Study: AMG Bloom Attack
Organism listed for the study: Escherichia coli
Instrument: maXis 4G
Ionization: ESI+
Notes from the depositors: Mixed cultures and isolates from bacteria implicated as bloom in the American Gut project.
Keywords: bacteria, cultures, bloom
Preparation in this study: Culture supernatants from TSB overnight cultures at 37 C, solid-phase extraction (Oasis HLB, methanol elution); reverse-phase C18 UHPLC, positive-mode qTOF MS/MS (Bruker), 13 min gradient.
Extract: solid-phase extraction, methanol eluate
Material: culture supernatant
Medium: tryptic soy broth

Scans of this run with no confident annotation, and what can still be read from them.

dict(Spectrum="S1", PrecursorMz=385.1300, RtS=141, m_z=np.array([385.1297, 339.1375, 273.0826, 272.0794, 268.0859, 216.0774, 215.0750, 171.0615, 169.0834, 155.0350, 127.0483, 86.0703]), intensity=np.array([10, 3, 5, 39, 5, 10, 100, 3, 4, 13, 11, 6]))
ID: Unknown.

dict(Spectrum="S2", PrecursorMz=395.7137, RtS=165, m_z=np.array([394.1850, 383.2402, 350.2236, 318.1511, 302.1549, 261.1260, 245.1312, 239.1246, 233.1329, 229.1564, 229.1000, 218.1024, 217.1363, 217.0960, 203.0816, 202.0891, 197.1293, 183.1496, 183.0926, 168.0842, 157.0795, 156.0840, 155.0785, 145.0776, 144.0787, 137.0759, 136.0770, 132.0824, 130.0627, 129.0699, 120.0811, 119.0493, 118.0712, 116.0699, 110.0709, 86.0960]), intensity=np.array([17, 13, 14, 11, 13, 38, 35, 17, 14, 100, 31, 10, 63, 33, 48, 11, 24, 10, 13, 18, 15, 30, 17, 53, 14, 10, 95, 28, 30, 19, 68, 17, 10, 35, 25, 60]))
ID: By mass alone: 129.0699 C10H9+, 120.0811 C8H10N+, 116.0699 C5H10NO2+, 86.0960 C5H12N+.

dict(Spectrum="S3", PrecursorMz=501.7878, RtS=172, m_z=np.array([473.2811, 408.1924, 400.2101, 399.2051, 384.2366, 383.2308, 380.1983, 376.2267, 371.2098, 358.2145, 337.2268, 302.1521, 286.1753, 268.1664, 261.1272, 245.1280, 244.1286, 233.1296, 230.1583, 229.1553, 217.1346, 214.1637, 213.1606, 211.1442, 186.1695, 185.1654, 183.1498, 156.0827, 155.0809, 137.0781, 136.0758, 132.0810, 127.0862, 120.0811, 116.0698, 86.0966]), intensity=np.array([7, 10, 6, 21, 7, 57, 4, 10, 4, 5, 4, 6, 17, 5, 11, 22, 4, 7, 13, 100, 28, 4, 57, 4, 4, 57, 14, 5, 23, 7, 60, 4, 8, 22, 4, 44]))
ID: By mass alone: 120.0811 C8H10N+, 86.0966 C5H12N+.

dict(Spectrum="S4", PrecursorMz=304.1546, RtS=185, m_z=np.array([304.1577, 286.1441, 258.1478, 241.1444, 240.1400, 235.1536, 234.1498, 232.0919, 231.0847, 230.0813, 204.0783, 192.1000, 189.1396, 189.0769, 188.1454, 186.0934, 174.0900, 172.1117, 172.0747, 171.0694, 166.0761, 146.0635, 145.0643, 144.0796, 143.0721, 140.0695, 136.0748, 129.0685, 128.0589, 120.0771, 119.0732, 118.0670, 117.0643, 105.0684, 91.0558, 86.0932]), intensity=np.array([21, 46, 13, 5, 6, 5, 12, 4, 15, 100, 4, 10, 5, 4, 19, 4, 12, 4, 5, 9, 4, 5, 4, 3, 7, 4, 3, 5, 6, 4, 13, 8, 4, 5, 4, 4]), assignment=["", "C17H20NO3+ (loss of H2O)", "C16H20NO2+ (loss of CH2O2)", "", "C16H18NO+ (loss of CH2O2 + H2O)", "", "C14H20NO2+ (loss of C3H2O2)", "", "", "C13H12NO3+ (loss of C4H10O)", "", "C11H14NO2+", "", "", "", "", "C11H12NO+", "", "", "", "", "", "C10H9O+", "", "", "", "", "C10H9+", "", "", "", "", "", "C8H9+", "", ""])
ID: Likely formula C17H21NO4 ([M+H]+, ion C17H22NO4+).

dict(Spectrum="S5", PrecursorMz=648.3123, RtS=189, m_z=np.array([648.3101, 645.3290, 620.3162, 552.2646, 551.2635, 506.2504, 505.2596, 441.2350, 438.1738, 409.2731, 360.1935, 348.1840, 326.1691, 296.1174, 295.1175, 275.1407, 273.1242, 263.0996, 252.1374, 251.1430, 245.1134, 244.1296, 230.1065, 229.1527, 227.1083, 215.1388, 211.1384, 206.0564, 183.1468, 169.1339, 154.0862, 147.0756, 120.0817, 116.0666, 86.0964, 84.0452]), intensity=np.array([100, 3, 3, 7, 12, 3, 11, 3, 9, 3, 5, 4, 4, 3, 13, 3, 3, 3, 4, 3, 3, 14, 3, 7, 3, 3, 3, 3, 5, 3, 4, 4, 3, 3, 7, 3]), assignment=["precursor", "", "C30H43N7NaO6+ (loss of CO)", "", "C28H35N6O6+ (loss of C3H8NNaO)", "", "", "", "", "", "", "", "", "", "", "", "", "", "", "", "", "", "", "", "", "", "C6H19N4O4+", "", "", "C9H17N2O+", "C8H12NO2+", "C5H11N2O3+", "C8H10N+", "", "C5H12N+", "C4H6NO+"])
ID: Likely formula C31H43N7O7 ([M+Na]+, ion C31H43N7NaO7+). Class: Carboxylic acids and derivatives. Another ion of the same compound would help confirm this.

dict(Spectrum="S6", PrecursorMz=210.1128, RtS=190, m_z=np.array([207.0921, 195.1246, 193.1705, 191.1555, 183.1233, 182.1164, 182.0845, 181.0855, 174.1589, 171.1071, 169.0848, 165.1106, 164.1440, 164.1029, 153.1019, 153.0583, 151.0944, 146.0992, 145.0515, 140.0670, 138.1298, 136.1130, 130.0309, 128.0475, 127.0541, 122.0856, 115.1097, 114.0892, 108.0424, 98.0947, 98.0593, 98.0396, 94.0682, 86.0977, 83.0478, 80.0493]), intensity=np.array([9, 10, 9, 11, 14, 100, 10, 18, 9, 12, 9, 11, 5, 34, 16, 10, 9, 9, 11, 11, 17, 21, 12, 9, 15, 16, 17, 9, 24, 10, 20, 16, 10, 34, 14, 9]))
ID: Ion formula C11H16NO3+; adduct and structure open.

dict(Spectrum="S7", PrecursorMz=338.1383, RtS=200, m_z=np.array([338.1431, 336.1751, 321.1382, 321.1088, 320.1270, 319.1217, 305.1078, 303.1204, 292.1382, 275.1184, 274.1213, 268.1367, 264.1381, 260.1144, 257.1107, 244.1254, 233.1286, 222.1307, 221.1294, 201.1062, 199.1042, 191.0728, 180.1118, 171.1274, 146.0626, 144.0438, 131.0719, 130.0653, 124.0357, 116.0624, 110.0690, 107.0501, 103.0514, 95.0872, 94.0341, 86.0966]), intensity=np.array([23, 15, 20, 16, 100, 10, 14, 13, 15, 13, 45, 17, 13, 13, 13, 30, 16, 11, 10, 10, 14, 10, 10, 12, 21, 33, 13, 14, 12, 11, 16, 9, 9, 10, 12, 11]), assignment=["", "", "", "C20H17O4+ (loss of NH3)", "C20H18NO3+ (loss of H2O)", "", "", "", "", "", "C19H16NO+ (loss of CH2O2 + H2O)", "", "C18H18NO+ (loss of C2H2O3)", "", "", "", "", "", "", "", "", "", "", "", "", "C9H6NO+", "", "C9H8N+", "", "", "", "C7H7O+", "", "", "", "C5H12N+"])
ID: Ion formula probably C20H20NO4+.

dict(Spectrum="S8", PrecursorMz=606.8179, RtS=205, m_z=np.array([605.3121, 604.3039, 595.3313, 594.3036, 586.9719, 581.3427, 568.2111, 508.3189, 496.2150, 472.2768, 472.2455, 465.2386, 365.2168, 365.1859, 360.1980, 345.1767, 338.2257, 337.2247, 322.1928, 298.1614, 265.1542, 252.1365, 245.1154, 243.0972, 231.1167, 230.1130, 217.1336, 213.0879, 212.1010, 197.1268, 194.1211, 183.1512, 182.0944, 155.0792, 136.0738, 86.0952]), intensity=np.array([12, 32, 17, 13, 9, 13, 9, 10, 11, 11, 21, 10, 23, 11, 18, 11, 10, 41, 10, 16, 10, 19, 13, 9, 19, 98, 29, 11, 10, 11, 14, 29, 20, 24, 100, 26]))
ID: By mass alone: 86.0952 C5H12N+.

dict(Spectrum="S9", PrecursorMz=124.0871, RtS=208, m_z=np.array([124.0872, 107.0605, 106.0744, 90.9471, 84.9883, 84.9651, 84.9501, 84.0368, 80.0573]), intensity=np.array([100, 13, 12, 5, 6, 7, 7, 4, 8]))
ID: Likely formula C6H9N3 ([M+H]+, ion C6H10N3+).

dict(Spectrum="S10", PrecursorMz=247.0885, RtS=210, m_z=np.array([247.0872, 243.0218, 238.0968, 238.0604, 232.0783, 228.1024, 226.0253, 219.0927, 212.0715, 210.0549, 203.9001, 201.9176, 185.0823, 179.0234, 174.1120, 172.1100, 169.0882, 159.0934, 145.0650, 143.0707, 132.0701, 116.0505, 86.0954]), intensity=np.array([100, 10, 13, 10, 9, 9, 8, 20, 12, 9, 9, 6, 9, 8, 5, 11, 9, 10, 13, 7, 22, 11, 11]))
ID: Ion formula probably C16H11N2O+. This scan alone may not settle the call.

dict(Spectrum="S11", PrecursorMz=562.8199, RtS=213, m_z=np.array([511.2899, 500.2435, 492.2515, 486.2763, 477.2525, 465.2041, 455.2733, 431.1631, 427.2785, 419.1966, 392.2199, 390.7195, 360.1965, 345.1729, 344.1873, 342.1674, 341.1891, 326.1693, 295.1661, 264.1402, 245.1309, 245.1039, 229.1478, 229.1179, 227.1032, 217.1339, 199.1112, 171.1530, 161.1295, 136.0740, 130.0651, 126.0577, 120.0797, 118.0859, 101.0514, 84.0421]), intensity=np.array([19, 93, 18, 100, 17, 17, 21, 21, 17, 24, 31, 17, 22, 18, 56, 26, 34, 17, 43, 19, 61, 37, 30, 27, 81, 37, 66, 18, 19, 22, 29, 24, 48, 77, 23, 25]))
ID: By mass alone: 130.0651 C9H8N+, 118.0859 C5H12NO2+.

dict(Spectrum="S12", PrecursorMz=177.0537, RtS=215, m_z=np.array([177.0526, 175.0276, 168.0359, 167.0376, 151.0231, 150.0278, 150.0002, 149.0231, 148.9314, 140.9502, 136.1146, 134.0839, 133.0765, 131.9939, 121.0235, 108.0183, 93.0305, 80.0187]), intensity=np.array([7, 3, 3, 4, 4, 8, 5, 100, 5, 3, 4, 6, 3, 5, 13, 3, 4, 3]), assignment=["precursor", "", "", "", "", "", "", "C8H5O3+ (loss of C2H4)", "", "", "", "", "", "", "", "", "", ""])
ID: [M+H-H2O]+ of C10H10O4; best candidate, uncertain: Monoethyl phthalate, CCOC(=O)c1ccccc1C(=O)O. Class: Benzene and substituted derivatives. This scan alone may not settle the call.
Possible structures for C10H10O4 [M+H-H2O]+ (probability): Monoethyl phthalate, CCOC(=O)c1ccccc1C(=O)O, p=0.55 | something else, p=0.45

dict(Spectrum="S13", PrecursorMz=304.2014, RtS=216, m_z=np.array([304.2018, 291.1166, 289.1849, 287.9641, 276.1631, 266.0675, 260.9285, 252.1133, 248.1386, 247.1644, 247.1378, 245.0789, 244.0783, 220.1078, 219.0977, 218.0892, 208.1427, 207.0171, 203.0528, 190.0987, 189.0681, 186.1113, 177.0874, 173.1015, 169.0927, 163.1226, 162.1002, 160.0260, 159.0932, 154.0249, 141.9972, 137.0671, 136.1093, 98.0583, 95.0596, 84.0834]), intensity=np.array([100, 5, 6, 5, 5, 5, 6, 5, 74, 6, 7, 12, 5, 6, 8, 12, 8, 5, 5, 5, 5, 6, 18, 6, 7, 5, 22, 6, 5, 6, 5, 5, 6, 6, 6, 6]), assignment=["precursor", "", "", "", "", "", "", "", "C13H18N3O2+ (loss of C4H8)", "", "", "", "", "C11H14N3O2+ (loss of C6H12)", "", "", "C11H18N3O+ (loss of C6H8O)", "", "", "", "", "", "", "", "", "C10H15N2+", "", "", "", "", "", "", "C4H14N3O2+", "C5H8NO+", "C5H7N2+", ""])
ID: Ion formula probably C17H26N3O2+. This scan alone may not settle the call.

dict(Spectrum="S14", PrecursorMz=329.0034, RtS=227, m_z=np.array([327.1593, 324.1176, 307.0884, 281.1636, 268.2487, 260.0963, 245.1383, 244.1271, 243.0652, 237.0262, 228.1031, 222.0925, 215.0213, 205.0955, 198.1271, 188.0713, 185.1579, 185.1292, 185.0679, 183.1730, 176.9913, 174.9907, 168.0768, 167.0751, 164.1069, 159.0940, 155.0717, 154.0625, 152.0682, 150.0387, 147.0675, 146.0465, 129.1024, 129.0676, 103.0183, 98.9837]), intensity=np.array([7, 4, 4, 9, 4, 3, 4, 12, 5, 4, 5, 3, 4, 5, 5, 6, 4, 8, 4, 3, 4, 25, 5, 3, 4, 4, 4, 5, 4, 4, 9, 4, 4, 4, 4, 100]), assignment=["", "", "", "", "", "", "", "", "", "", "", "", "", "", "", "", "", "", "", "", "", "C6H4KN2O2+", "", "", "", "", "", "", "", "C5H12NS2+", "", "", "", "", "", "C2H4KO2+"])
ID: [M+K]+ of C10H14N2O4S2; best candidate, uncertain: sultiame, NS(=O)(=O)c1ccc(N2CCCCS2(=O)=O)cc1. Class: Benzene and substituted derivatives.
Possible structures for C10H14N2O4S2 [M+K]+ (probability): sultiame, NS(=O)(=O)c1ccc(N2CCCCS2(=O)=O)cc1, p=0.58 | something else, p=0.42

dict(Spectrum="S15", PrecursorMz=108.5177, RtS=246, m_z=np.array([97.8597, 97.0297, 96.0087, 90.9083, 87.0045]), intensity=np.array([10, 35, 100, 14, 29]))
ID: Unassigned.
